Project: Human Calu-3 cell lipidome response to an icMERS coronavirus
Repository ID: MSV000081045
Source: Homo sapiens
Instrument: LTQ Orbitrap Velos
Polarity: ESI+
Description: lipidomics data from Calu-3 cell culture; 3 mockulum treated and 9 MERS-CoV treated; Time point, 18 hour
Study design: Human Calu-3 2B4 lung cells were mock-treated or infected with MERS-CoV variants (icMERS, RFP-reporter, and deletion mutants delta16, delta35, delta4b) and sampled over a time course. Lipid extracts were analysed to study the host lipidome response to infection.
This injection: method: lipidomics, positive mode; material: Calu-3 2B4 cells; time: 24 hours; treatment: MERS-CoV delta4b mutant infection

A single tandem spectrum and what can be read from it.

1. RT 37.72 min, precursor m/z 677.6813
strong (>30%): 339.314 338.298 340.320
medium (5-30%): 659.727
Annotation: Best ion formula, uncertain: C44H87N2O2+. The selected precursor is its M+2 isotope peak.
